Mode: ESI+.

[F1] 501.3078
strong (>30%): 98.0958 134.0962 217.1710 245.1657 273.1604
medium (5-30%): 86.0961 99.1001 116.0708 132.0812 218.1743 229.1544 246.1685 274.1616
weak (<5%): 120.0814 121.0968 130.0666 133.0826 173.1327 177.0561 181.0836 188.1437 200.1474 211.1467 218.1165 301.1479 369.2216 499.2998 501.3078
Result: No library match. Formula: undetermined. Fragments with one fitting formula: 134.0962 C9H12N+, 132.0812 C9H10N+, 116.0708 C5H10NO2+, 98.0958 C6H12N+, 86.0961 C5H12N+. Retention time: 4.4 min.

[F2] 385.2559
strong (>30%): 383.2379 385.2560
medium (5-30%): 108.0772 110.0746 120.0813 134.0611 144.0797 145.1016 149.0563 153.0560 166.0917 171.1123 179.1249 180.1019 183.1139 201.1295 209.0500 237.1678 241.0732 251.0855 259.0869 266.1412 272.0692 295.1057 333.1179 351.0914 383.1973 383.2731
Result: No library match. Formula: undetermined. Fragments with one fitting formula: 145.1016 C11H13+, 120.0813 C8H10N+. Retention time: 4.4 min.

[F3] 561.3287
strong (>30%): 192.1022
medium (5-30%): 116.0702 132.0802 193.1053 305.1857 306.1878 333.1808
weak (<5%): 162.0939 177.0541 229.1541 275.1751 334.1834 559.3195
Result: Best ion formula, uncertain: C29H45N4O7+. Retention time: 4.5 min.
Fragment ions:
333.1808 C18H25N2O4+
305.1857 C17H25N2O3+
192.1022 C11H14NO2+
177.0541 C10H9O3+
132.0802 C9H10N+
116.0702 C5H10NO2+

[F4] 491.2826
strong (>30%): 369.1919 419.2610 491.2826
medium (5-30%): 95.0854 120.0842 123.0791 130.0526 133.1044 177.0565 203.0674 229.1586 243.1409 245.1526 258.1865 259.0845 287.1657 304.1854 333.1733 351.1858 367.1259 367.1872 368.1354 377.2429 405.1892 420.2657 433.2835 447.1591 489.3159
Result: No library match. Formula: undetermined. Fragments with one fitting formula: 95.0854 C7H11+. Retention time: 4.5 min.

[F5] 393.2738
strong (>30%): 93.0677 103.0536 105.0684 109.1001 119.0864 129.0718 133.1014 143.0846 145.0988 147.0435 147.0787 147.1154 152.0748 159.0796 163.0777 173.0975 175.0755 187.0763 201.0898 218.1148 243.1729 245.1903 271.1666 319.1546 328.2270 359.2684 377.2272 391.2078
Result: Best ion formula, uncertain: C22H37N2O4+. This scan alone may not settle the call. Retention time: 4.6 min.
Fragment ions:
328.2270 C21H30NO2+
271.1666 C13H23N2O4+
245.1903 C17H25O+
243.1729 C17H23O+
201.0898 C13H13O2+
187.0763 C12H11O2+
175.0755 C11H11O2+
159.0796 C11H11O+
147.1154 C11H15+
147.0435 C9H7O2+
143.0846 C11H11+
133.1014 C10H13+
119.0864 C9H11+
109.1001 C8H13+
103.0536 C8H7+

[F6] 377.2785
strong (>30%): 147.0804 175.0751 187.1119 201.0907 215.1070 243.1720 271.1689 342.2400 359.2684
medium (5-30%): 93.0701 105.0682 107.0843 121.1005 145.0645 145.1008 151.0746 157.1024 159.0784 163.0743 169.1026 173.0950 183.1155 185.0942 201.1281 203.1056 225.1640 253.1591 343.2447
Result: Best ion formula, uncertain: C22H37N2O3+. This scan alone may not settle the call. Retention time: 4.6 min.
Fragment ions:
359.2684 C22H35N2O2+
342.2400 C22H32NO2+
243.1720 C12H23N2O3+
203.1056 C13H15O2+
201.1281 C14H17O+
201.0907 C13H13O2+
187.1119 C13H15O+
183.1155 C14H15+
175.0751 C11H11O2+
173.0950 C12H13O+
163.0743 C10H11O2+
157.1024 C12H13+
151.0746 C9H11O2+
147.0804 C10H11O+
145.1008 C11H13+
145.0645 C10H9O+
121.1005 C9H13+
107.0843 C8H11+
93.0701 C7H9+

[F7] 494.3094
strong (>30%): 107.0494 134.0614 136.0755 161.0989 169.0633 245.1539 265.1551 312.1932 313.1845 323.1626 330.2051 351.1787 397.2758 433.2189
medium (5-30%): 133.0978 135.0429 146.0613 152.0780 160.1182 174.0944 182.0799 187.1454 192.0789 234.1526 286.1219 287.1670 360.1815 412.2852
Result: Best ion formula, uncertain: C27H44NO7+. This scan alone may not settle the call. Retention time: 4.6 min.
Fragment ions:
412.2852 C26H38NO3+
397.2758 C26H37O3+
351.1787 C19H27O6+
330.2051 C20H28NO3+
245.1539 C16H21O2+
182.0799 C9H12NO3+
169.0633 C12H9O+
136.0755 C8H10NO+
135.0429 C8H7O2+
107.0494 C7H7O+

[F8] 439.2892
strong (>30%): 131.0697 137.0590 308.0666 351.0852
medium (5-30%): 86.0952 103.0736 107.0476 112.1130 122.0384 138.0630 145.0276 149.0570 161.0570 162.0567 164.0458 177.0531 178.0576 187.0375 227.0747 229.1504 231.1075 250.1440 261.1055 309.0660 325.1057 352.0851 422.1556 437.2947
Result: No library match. Formula: undetermined. Fragments with one fitting formula: 112.1130 C7H14N+, 86.0952 C5H12N+. Retention time: 4.7 min.

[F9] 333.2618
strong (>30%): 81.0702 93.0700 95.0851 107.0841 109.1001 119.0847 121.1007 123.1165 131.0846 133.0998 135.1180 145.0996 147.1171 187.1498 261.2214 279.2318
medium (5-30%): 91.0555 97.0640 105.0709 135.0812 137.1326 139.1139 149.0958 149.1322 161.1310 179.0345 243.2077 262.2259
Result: Best ion formula, uncertain: C18H37O5+. This scan alone may not settle the call. Retention time: 4.7 min.
Fragment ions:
279.2318 C18H31O2+
261.2214 C18H29O+
161.1310 C12H17+
149.1322 C11H17+
149.0958 C10H13O+
147.1171 C11H15+
137.1326 C10H17+
135.1180 C10H15+
135.0812 C9H11O+
133.0998 C10H13+
131.0846 C10H11+
123.1165 C9H15+
121.1007 C9H13+
119.0847 C9H11+
109.1001 C8H13+
105.0709 C8H9+
97.0640 C6H9O+
95.0851 C7H11+
93.0700 C7H9+
91.0555 C7H7+
81.0702 C6H9+

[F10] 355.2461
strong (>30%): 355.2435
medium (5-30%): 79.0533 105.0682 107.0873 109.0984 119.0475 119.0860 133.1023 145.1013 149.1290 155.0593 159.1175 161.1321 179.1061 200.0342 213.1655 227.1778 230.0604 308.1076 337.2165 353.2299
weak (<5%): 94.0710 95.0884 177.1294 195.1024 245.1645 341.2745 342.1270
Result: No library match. Formula: undetermined. Fragments with one fitting formula: 161.1321 C12H17+, 159.1175 C12H15+, 145.1013 C11H13+, 133.1023 C10H13+, 119.0860 C9H11+. Retention time: 4.7 min.

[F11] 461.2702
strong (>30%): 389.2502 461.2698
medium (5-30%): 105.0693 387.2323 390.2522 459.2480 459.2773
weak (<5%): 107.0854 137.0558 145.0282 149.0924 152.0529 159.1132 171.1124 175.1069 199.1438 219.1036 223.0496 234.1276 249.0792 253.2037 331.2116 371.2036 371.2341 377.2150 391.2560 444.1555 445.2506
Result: Best ion formula, uncertain: C21H42NaO9+. This scan alone may not settle the call. Retention time: 4.8 min.
Fragment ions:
461.2698 precursor
387.2323 C18H36NaO7+
145.0282 C9H5O2+
105.0693 C8H9+
Ranked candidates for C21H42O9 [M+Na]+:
CC(O)COC(C)COC(C)COC(C)COC(C)COC(C)COCCC(=O)O: 17%
CC(O)COC(C)COC(C)COC(C)COC(C)COC(C)COC(C)C(=O)O (in silico): 8%
other: 75%

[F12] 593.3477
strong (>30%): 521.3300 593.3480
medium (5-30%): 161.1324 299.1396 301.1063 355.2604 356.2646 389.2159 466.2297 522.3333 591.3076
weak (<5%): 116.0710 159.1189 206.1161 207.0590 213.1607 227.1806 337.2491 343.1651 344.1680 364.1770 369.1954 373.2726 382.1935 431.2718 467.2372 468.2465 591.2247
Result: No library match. Formula: undetermined. Fragments with one fitting formula: 161.1324 C12H17+, 116.0710 C5H10NO2+. Retention time: 4.8 min.

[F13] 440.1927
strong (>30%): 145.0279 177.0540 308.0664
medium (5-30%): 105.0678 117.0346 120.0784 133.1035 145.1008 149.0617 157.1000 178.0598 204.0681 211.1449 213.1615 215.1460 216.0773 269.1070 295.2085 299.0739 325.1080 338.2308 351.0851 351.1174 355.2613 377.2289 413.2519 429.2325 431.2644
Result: Best ion formula, uncertain: C21H30NO9+. Retention time: 4.8 min.
Fragment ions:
325.1080 C19H17O5+
299.0739 C13H15O8+
177.0540 C10H9O3+
157.1000 C12H13+
145.1008 C11H13+
145.0279 C9H5O2+
117.0346 C8H5O+

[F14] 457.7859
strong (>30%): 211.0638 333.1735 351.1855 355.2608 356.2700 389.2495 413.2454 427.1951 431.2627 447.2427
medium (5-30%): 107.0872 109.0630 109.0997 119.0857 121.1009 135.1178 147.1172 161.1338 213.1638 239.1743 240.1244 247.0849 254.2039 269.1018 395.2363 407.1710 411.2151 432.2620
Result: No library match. Formula: undetermined. Fragments with one fitting formula: 147.1172 C11H15+, 135.1178 C10H15+, 121.1009 C9H13+, 119.0857 C9H11+. Retention time: 4.9 min.

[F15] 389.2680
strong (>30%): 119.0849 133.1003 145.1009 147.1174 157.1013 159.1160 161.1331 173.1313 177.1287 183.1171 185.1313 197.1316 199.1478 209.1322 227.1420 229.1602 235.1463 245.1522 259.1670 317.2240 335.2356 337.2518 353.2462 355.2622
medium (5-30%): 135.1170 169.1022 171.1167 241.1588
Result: Composition C24H37O4+; not identified further. Likely class: Steroids and steroid derivatives. Retention time: 4.9 min.
Fragment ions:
353.2462 C24H33O2+
335.2356 C24H31O+
317.2240 C24H29+
259.1670 C17H23O2+
245.1522 C16H21O2+
241.1588 C17H21O+
229.1602 C16H21O+
227.1420 C16H19O+
209.1322 C16H17+
199.1478 C15H19+
197.1316 C15H17+
185.1313 C14H17+
183.1171 C14H15+
177.1287 C12H17O+
173.1313 C13H17+
171.1167 C13H15+
169.1022 C13H13+
161.1331 C12H17+
159.1160 C12H15+
157.1013 C12H13+
147.1174 C11H15+
145.1009 C11H13+
135.1170 C10H15+
133.1003 C10H13+
119.0849 C9H11+

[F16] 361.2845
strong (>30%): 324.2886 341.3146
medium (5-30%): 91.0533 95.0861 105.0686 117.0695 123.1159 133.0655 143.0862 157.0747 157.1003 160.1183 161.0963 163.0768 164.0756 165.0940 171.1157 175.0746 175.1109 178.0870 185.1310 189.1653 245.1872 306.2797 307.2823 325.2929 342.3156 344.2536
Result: Composition C22H37N2O2+; not identified further. This scan alone may not settle the call. Some main peaks are unassigned, so the spectrum may be mixed. Retention time: 4.9 min.

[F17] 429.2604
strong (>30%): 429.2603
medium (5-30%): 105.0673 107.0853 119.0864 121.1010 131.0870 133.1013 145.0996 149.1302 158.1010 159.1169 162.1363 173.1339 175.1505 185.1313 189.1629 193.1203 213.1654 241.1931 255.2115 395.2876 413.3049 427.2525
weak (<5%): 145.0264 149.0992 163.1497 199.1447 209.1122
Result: Composition C24H38NaO5+; not identified further. This scan alone may not settle the call. Retention time: 5.0 min.

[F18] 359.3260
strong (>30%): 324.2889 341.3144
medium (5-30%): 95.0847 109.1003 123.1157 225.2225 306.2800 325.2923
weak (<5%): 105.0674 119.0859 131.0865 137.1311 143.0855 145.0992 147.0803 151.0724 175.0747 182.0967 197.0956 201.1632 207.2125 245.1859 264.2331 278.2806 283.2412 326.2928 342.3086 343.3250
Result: Best ion formula, uncertain: C20H43N2O3+. This scan alone may not settle the call. Retention time: 5.0 min.
Fragment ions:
341.3144 C20H41N2O2+
324.2889 C20H38NO2+
306.2800 C20H36NO+
225.2225 C15H29O+
147.0803 C10H11O+
123.1157 C9H15+
119.0859 C9H11+
109.1003 C8H13+
95.0847 C7H11+

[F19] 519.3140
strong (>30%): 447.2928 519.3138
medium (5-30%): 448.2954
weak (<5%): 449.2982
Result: Likely formula C24H48O10 ([M+Na]+, ion C24H48NaO10+). Likely class: Carboxylic acids and derivatives. This scan alone may not settle the call. Retention time: 5.0 min.
Ranked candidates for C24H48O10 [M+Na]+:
CC(O)COC(C)COC(C)COC(C)COC(C)COC(C)COC(C)COCCC(=O)O: 16%
CC(O)COC(C)COC(C)COC(C)COC(C)COC(C)COC(C)COC(C)C(=O)O (in silico): 3%
other: 81%

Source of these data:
Organism or sample type: Mus musculus
Acquired on: maXis
Study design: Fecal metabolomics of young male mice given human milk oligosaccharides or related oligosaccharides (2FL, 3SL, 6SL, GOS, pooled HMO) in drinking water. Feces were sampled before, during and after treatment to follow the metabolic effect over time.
Sample: time: day after treatment: d15; treatment: pHMO in drinking water; material: feces; treatment stage: Post-treatment; method: C18 reverse phase, positive ESI LC-MS/MS
